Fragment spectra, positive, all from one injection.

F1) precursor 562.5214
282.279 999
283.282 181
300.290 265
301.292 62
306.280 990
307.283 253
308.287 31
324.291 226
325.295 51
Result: Likely formula C36H67NO3 ([M+H]+, ion C36H68NO3+). RT = 11.8 min.
Structure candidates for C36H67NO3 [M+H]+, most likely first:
CCCCCC=CCC=CCCCCCCCC(=O)NCCOC(=O)CCCCCCCCCCCCCCC (in silico) (0.15)
2-(hexadecanoylamino)ethyl (9Z,12Z)-octadeca-9,12-dienoate, CCCCCC=CCC=CCCCCCCCC(=O)OCCNC(=O)CCCCCCCCCCCCCCC (0.03)
not listed (0.82)
Fragment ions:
282.279 C18H36NO+
300.290 C18H38NO2+
306.280 C20H36NO+
324.291 C20H38NO2+

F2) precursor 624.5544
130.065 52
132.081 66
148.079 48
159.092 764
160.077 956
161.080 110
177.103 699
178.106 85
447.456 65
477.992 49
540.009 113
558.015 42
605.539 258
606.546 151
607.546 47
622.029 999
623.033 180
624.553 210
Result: Mass differences fit H2O to 606.546. By mass alone: 159.092 C10H11N2+, 132.081 C9H10N+. Often a marker: 159.092 (tryptophan immonium); isomers are possible. No formula scored well. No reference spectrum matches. RT = 12.9 min

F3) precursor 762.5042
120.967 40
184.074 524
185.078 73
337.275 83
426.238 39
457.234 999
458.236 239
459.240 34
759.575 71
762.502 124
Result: The ion is C41H74NNaO8P+. RT = 13.0 min.
Fragment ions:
337.275 C21H37O3+
457.234 C21H39NaO7P+
762.502 C41H74NNaO8P+ (precursor)

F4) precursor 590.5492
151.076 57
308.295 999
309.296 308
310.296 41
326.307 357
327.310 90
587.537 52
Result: [M+H]+ of C38H71NO3; a weak lead is 2-[(9Z)-octadecenoylamino]ethyl (9Z)-octadecenoate, CCCCCCCCC=CCCCCCCCC(=O)NCCOC(=O)CCCCCCCC=CCCCCCCCC or something close to it. RT = 12.5 min.
Structure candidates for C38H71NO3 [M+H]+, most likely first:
2-[(9Z)-octadecenoylamino]ethyl (9Z)-octadecenoate, CCCCCCCCC=CCCCCCCCC(=O)NCCOC(=O)CCCCCCCC=CCCCCCCCC (0.61)
not listed (0.39)
Fragment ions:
151.076 C9H11O2+
308.295 C20H38NO+
326.307 C20H40NO2+

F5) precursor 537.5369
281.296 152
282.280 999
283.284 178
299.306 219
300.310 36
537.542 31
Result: [M+H]+ of C34H68N2O2; a weak lead is N-[2-(hexadecanoylamino)ethyl]hexadecanamide, CCCCCCCCCCCCCCCC(=O)NCCNC(=O)CCCCCCCCCCCCCCC or something close to it. RT = 12.0 min.
Structure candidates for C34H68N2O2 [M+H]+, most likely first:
N-[2-(hexadecanoylamino)ethyl]hexadecanamide, CCCCCCCCCCCCCCCC(=O)NCCNC(=O)CCCCCCCCCCCCCCC (0.68)
not listed (0.32)
Fragment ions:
281.296 C18H37N2+
282.280 C18H36NO+
299.306 C18H39N2O+
537.542 C34H69N2O2+ (precursor)

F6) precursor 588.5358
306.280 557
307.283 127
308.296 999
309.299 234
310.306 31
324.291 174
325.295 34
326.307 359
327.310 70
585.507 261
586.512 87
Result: Likely formula C38H69NO3 ([M+H]+, ion C38H70NO3+). RT = 11.9 min.
Structure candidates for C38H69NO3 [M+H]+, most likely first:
CCCCCC=CCC=CCCCCCCCC(=O)NCCOC(=O)CCCCCCCC=CCCCCCCCC (in silico) (0.19)
not listed (0.81)
Fragment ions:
306.280 C20H36NO+
308.296 C20H38NO+
324.291 C20H38NO2+
326.307 C20H40NO2+

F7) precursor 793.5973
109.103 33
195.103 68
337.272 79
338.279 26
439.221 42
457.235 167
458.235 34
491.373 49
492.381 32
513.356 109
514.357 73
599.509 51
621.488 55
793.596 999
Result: Best ion formula, uncertain: C48H82NaO7+. A better scan would help confirm this. RT = 12.5 min.
Fragment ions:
195.103 C11H15O3+
337.272 C19H38NaO3+
513.356 C30H50NaO5+
793.596 C48H82NaO7+ (precursor)

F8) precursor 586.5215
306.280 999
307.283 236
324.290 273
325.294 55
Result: Likely formula C38H67NO3 ([M+H]+, ion C38H68NO3+). RT = 11.3 min.
Structure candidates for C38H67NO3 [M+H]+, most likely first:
CCCCCC=CCC=CCCCCCCCC(=O)NCCOC(=O)CCCCCCCC=CCC=CCCCCC (in silico) (0.17)
CCCCCC=CCC=CCCCCCCCC(=O)N(CCO)C(=O)CCCCCCCC=CCC=CCCCCC (0.14)
not listed (0.69)
Fragment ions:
306.280 C20H36NO+
324.290 C20H38NO2+

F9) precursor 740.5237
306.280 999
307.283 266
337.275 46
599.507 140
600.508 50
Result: [M+H]+ of C41H74NO8P; a weak lead is LNAPE 18:2/N-18:2, CCCCCC=CCC=CCCCCCCCC(=O)NCCOP(=O)(O)OCC(O)COC(=O)CCCCCCCC=CCC=CCCCCC or something close to it. RT = 13.0 min.
Structure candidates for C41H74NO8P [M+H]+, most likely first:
LNAPE 18:2/N-18:2, CCCCCC=CCC=CCCCCCCCC(=O)NCCOP(=O)(O)OCC(O)COC(=O)CCCCCCCC=CCC=CCCCCC (0.65)
not listed (0.35)
Fragment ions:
306.280 C20H36NO+
337.275 C21H37O3+
599.507 C39H67O4+

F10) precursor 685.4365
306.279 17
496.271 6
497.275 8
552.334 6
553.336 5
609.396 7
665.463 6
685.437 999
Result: Best ion formula, uncertain: C42H63NaO4P+. Another ion of the same compound would help confirm this. RT = 11.8 min

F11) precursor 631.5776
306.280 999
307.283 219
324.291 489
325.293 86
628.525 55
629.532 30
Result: Formula candidates: C40H75N2O3+ (50% of fragment height). Top candidate: [M+H]+ of C40H74N2O3. If C40H75N2O3+: fragments: 324.291 C20H38NO2+, 306.280 C20H36NO+. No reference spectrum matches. RT = 11.4 min

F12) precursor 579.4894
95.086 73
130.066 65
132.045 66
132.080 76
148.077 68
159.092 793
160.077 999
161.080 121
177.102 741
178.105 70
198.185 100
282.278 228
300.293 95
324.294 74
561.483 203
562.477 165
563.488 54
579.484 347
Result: By mass alone: 159.092 C10H11N2+, 95.086 C7H11+. Often a marker: 159.092 (tryptophan immonium); isomers are possible. No formula scored well. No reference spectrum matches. RT = 11.3 min

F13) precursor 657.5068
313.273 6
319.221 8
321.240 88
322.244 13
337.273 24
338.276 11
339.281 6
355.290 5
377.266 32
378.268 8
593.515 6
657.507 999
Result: Best ion formula, uncertain: C39H70NaO6+. A better scan would help confirm this. RT = 11.1 min.
Fragment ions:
321.240 C18H34NaO3+
337.273 C19H38NaO3+
657.507 C39H70NaO6+ (precursor)

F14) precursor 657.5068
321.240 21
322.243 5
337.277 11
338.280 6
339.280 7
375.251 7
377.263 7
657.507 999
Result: Best ion formula, uncertain: C39H70NaO6+. A better scan would help confirm this. RT = 11.1 min.
Fragment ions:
321.240 C18H34NaO3+
375.251 C21H36NaO4+
657.507 C39H70NaO6+ (precursor)

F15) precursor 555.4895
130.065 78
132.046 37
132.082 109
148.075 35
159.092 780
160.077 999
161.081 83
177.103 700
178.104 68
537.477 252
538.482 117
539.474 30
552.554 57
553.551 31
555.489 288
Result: Likely N-[2-(5-hydroxy-1H-indol-3-yl)ethyl]hexacosanamide, CCCCCCCCCCCCCCCCCCCCCCCCCC(=O)NCCc1c[nH]c2ccc(O)cc12 or a close isomer (C36H62N2O2, [M+H]+). RT = 11.7 min.
Structure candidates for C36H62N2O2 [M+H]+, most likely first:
N-[2-(5-hydroxy-1H-indol-3-yl)ethyl]hexacosanamide, CCCCCCCCCCCCCCCCCCCCCCCCCC(=O)NCCc1c[nH]c2ccc(O)cc12 (0.77)
not listed (0.23)
Fragment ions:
130.065 C9H8N+
132.082 C9H10N+
159.092 C10H11N2+
160.077 C10H10NO+
177.103 C10H13N2O+
555.489 C36H63N2O2+ (precursor)

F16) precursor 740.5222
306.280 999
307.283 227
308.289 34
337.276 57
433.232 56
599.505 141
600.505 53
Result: [M+H]+ of C41H74NO8P; a weak lead is LNAPE 18:2/N-18:2, CCCCCC=CCC=CCCCCCCCC(=O)NCCOP(=O)(O)OCC(O)COC(=O)CCCCCCCC=CCC=CCCCCC or something close to it. Likely class: Glycerophospholipids. RT = 11.9 min.
Structure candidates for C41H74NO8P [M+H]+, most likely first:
LNAPE 18:2/N-18:2, CCCCCC=CCC=CCCCCCCCC(=O)NCCOP(=O)(O)OCC(O)COC(=O)CCCCCCCC=CCC=CCCCCC (0.65)
not listed (0.35)
Fragment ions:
306.280 C20H36NO+
337.276 C21H37O3+
599.505 C39H67O4+

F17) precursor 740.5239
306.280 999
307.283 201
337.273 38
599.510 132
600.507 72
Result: [M+H]+ of C41H74NO8P; a weak lead is LNAPE 18:2/N-18:2, CCCCCC=CCC=CCCCCCCCC(=O)NCCOP(=O)(O)OCC(O)COC(=O)CCCCCCCC=CCC=CCCCCC or something close to it. Likely class: Glycerophospholipids. RT = 13.0 min.
Structure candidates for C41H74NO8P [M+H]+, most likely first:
LNAPE 18:2/N-18:2, CCCCCC=CCC=CCCCCCCCC(=O)NCCOP(=O)(O)OCC(O)COC(=O)CCCCCCCC=CCC=CCCCCC (0.65)
not listed (0.35)
Fragment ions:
306.280 C20H36NO+

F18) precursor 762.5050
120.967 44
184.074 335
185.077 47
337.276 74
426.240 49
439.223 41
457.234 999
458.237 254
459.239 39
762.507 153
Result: Likely formula C41H74NO8P ([M+Na]+, ion C41H74NNaO8P+). RT = 12.3 min.
Structure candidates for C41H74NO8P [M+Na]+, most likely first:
LNAPE 18:2/N-18:2, CCCCCC=CCC=CCCCCCCCC(=O)NCCOP(=O)(O)OCC(O)COC(=O)CCCCCCCC=CCC=CCCCCC (0.30)
not listed (0.70)
Fragment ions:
337.276 C21H37O3+
426.240 C20H38NNaO5P+
439.223 C21H37NaO6P+
457.234 C21H39NaO7P+
762.507 C41H74NNaO8P+ (precursor)

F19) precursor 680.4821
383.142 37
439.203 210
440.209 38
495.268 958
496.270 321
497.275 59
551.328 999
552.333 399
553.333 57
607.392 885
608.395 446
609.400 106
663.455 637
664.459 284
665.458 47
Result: Likely Tris(2,4-di-tert-butylphenyl)phosphate, CC(C)(C)c1ccc(OP(=O)(Oc2ccc(C(C)(C)C)cc2C(C)(C)C)Oc2ccc(C(C)(C)C)cc2C(C)(C)C)c(C(C)(C)C)c1 (C42H63O4P, [M+NH4]+). RT = 11.8 min.
Structure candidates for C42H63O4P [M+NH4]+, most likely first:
Tris(2,4-di-tert-butylphenyl)phosphate, CC(C)(C)c1ccc(OP(=O)(Oc2ccc(C(C)(C)C)cc2C(C)(C)C)Oc2ccc(C(C)(C)C)cc2C(C)(C)C)c(C(C)(C)C)c1 (0.80)
not listed (0.20)
Fragment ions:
439.203 C26H32O4P+
495.268 C30H40O4P+
551.328 C34H48O4P+
607.392 C38H56O4P+ loss of C4H11N
663.455 C42H64O4P+ loss of NH3

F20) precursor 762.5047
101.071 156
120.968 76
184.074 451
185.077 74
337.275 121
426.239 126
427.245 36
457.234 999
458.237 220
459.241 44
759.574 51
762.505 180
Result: Likely formula C41H74NO8P ([M+Na]+, ion C41H74NNaO8P+). Likely class: Glycerophospholipids. RT = 11.8 min.
Structure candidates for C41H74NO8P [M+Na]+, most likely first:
LNAPE 18:2/N-18:2, CCCCCC=CCC=CCCCCCCCC(=O)NCCOP(=O)(O)OCC(O)COC(=O)CCCCCCCC=CCC=CCCCCC (0.30)
not listed (0.70)
Fragment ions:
337.275 C21H37O3+
426.239 C20H38NNaO5P+
457.234 C21H39NaO7P+
762.505 C41H74NNaO8P+ (precursor)

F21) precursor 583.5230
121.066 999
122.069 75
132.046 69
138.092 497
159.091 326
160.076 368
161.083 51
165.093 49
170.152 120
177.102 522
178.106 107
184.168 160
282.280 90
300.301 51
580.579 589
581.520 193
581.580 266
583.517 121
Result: [M+H]+ of C38H66N2O2; a weak lead is CCCCCCCCCCCCCCCCCCCCCCCCCCCC(=O)NCCc1c[nH]c2ccc(O)cc12 or something close to it. A better scan would help confirm this. RT = 12.3 min.
Structure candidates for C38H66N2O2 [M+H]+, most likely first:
CCCCCCCCCCCCCCCCCCCCCCCCCCCC(=O)NCCc1c[nH]c2ccc(O)cc12 (0.51)
not listed (0.49)
Fragment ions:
121.066 C8H9O+
132.046 C8H6NO+
138.092 C8H12NO+
159.091 C10H11N2+
160.076 C10H10NO+
177.102 C10H13N2O+
282.280 C18H36NO+
583.517 C38H67N2O2+ (precursor)

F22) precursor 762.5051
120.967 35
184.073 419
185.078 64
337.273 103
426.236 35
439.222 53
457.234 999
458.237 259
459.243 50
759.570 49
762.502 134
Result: Likely formula C41H74NO8P ([M+Na]+, ion C41H74NNaO8P+). Likely class: Glycerophospholipids. RT = 13.0 min.
Structure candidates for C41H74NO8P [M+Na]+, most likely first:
LNAPE 18:2/N-18:2, CCCCCC=CCC=CCCCCCCCC(=O)NCCOP(=O)(O)OCC(O)COC(=O)CCCCCCCC=CCC=CCCCCC (0.30)
not listed (0.70)
Fragment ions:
184.073 C9H12O4+•
337.273 C19H38NaO3+
457.234 C21H39NaO7P+
762.502 C41H74NNaO8P+ (precursor)

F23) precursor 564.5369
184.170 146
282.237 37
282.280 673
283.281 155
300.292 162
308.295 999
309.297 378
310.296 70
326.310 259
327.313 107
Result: Likely formula C36H69NO3 ([M+H]+, ion C36H70NO3+). RT = 12.5 min.
Structure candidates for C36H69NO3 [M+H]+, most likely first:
N-hexadecanoyl-N-(2-hydroxyethyl)octadec-9-enamide, CCCCCCCCC=CCCCCCCCC(=O)N(CCO)C(=O)CCCCCCCCCCCCCCC (0.19)
CCCCCCCCC=CCCCCCCCC(=O)NCCOC(=O)CCCCCCCCCCCCCCC (in silico) (0.10)
CCCCCCCCC=CCCCCCCCC(=O)OCCNC(=O)CCCCCCCCCCCCCCC (in silico) (0.07)
not listed (0.64)
Fragment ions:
184.170 C11H22NO+
282.280 C18H36NO+
308.295 C20H38NO+

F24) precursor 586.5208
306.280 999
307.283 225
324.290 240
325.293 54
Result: Likely formula C38H67NO3 ([M+H]+, ion C38H68NO3+). RT = 11.4 min.
Structure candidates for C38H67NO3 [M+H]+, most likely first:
CCCCCC=CCC=CCCCCCCCC(=O)NCCOC(=O)CCCCCCCC=CCC=CCCCCC (in silico) (0.17)
CCCCCC=CCC=CCCCCCCCC(=O)N(CCO)C(=O)CCCCCCCC=CCC=CCCCCC (0.14)
not listed (0.69)
Fragment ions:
306.280 C20H36NO+
324.290 C20H38NO2+

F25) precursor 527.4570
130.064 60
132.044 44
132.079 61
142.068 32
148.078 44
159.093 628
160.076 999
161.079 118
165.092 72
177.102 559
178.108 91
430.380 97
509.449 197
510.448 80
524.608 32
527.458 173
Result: Likely N-lignoceroyl-5-hydroxytryptamide, CCCCCCCCCCCCCCCCCCCCCCCC(=O)NCCc1c[nH]c2ccc(O)cc12 or a close isomer (C34H58N2O2, [M+H]+). RT = 11.2 min.
Structure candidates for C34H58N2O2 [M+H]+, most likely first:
N-lignoceroyl-5-hydroxytryptamide, CCCCCCCCCCCCCCCCCCCCCCCC(=O)NCCc1c[nH]c2ccc(O)cc12 (0.79)
not listed (0.21)
Fragment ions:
159.093 C10H11N2+
160.076 C10H10NO+
165.092 C10H13O2+
177.102 C10H13N2O+
509.449 C34H57N2O+ loss of H2O
527.458 C34H59N2O2+ (precursor)

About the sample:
Source given for the study: food metagenome
Instrument: maXis
Material: food
Method: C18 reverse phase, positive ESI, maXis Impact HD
Extract: ethanol-water
Project: GFOP - Food - Plate1-26;28
Tags: Food, Global FoodOmics, GFOP, Beverage
